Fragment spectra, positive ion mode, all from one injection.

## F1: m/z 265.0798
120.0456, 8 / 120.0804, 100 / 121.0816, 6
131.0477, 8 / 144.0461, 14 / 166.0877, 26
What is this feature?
Tentative formulas, best first: C10H12F3N2O3+ (81% of fragment height). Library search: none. tR 0.7 min.

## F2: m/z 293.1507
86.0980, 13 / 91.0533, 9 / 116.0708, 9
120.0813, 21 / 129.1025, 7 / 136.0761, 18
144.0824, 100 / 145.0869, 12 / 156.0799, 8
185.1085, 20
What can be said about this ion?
Ion formula probably C15H21N2O4+. Confidence 0.66. tR 2.4 min.
Possible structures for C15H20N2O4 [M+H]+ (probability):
NCCc1cn(C2OC(CO)C(O)C2O)c2ccccc12 (in silico): 0.15
something else: 0.85
Annotated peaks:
116.0708 C5H10NO2+ (loss of C10H11NO2)
120.0813 C8H10N+ (loss of C7H11NO4)
129.1025 C6H13N2O+ (loss of C9H8O3)
136.0761 C8H10NO+ (loss of C7H11NO3)
144.0824 C10H10N+ (loss of C5H11NO4)
185.1085 C12H13N2+ (loss of C3H8O4)

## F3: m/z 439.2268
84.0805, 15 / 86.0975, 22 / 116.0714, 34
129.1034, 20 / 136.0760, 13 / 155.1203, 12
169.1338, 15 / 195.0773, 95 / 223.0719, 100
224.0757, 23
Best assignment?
Low-mass fragments fit 129.1034 C6H13N2O+, 116.0714 C5H10NO2+, 86.0975 C5H12N+, 84.0805 C5H10N+. Possible markers: 86.0975 (leucine or isoleucine immonium). Tentative formulas, best first: C22H35N2O5S+ (89% of fragment height). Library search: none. tR 2.7 min.

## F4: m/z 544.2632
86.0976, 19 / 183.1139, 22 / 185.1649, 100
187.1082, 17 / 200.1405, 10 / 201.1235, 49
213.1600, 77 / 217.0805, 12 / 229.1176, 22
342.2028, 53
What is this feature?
Low-mass fragments fit 86.0976 C5H12N+. Possible markers: 86.0976 (leucine or isoleucine immonium). Formula: undetermined. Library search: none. tR 2.8 min.

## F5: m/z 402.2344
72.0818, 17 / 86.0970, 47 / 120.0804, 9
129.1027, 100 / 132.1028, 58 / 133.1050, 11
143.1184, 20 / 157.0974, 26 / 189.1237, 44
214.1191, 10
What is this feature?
C17H32N5O6+; most likely C17H31N5O6 as [M+H]+. No structure assigned. Confidence 0.89. tR 3.0 min.
Possible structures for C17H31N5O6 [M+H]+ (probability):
CC(C)CC(NC(=O)CNC(=O)CNC(=O)C(NC(=O)CN)C(C)C)C(=O)O (in silico): 0.19
something else: 0.81
Annotated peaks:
72.0818 C4H10N+
86.0970 C5H12N+
120.0804 C8H10N+
129.1027 C6H13N2O+
132.1028 C6H14NO2+
143.1184 C7H15N2O+
157.0974 C7H13N2O2+
189.1237 C8H17N2O3+
214.1191 C9H16N3O3+ (loss of C8H16N2O3)

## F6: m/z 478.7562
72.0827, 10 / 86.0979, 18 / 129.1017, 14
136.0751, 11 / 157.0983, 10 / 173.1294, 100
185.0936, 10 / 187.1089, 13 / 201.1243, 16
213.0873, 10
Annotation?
Formula: undetermined. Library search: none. tR 3.1 min.

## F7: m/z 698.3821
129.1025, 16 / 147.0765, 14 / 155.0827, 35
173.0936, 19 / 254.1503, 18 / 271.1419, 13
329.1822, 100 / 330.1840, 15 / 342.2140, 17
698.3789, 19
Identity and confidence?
Low-mass fragments fit 147.0765 C5H11N2O3+. Formula: undetermined. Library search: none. tR 3.2 min.

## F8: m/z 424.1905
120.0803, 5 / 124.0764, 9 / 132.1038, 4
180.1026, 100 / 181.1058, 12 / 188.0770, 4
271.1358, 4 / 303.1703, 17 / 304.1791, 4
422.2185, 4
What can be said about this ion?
Tentative formulas, best first: C20H30N3O5S+ (84% of fragment height). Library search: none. tR 3.8 min.

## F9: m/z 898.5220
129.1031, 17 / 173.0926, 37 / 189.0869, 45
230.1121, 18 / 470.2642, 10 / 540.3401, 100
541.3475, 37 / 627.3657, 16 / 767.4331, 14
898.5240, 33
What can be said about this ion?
Low-mass fragments fit 173.0926 C7H13N2O3+, 129.1031 C6H13N2O+. Formula: undetermined. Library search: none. tR 3.8 min.

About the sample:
Organism or sample type: Acinonyx jubatus
MS platform: maXis
Sample: health: healthy; material: feces; treatment: pre-transition diet
Data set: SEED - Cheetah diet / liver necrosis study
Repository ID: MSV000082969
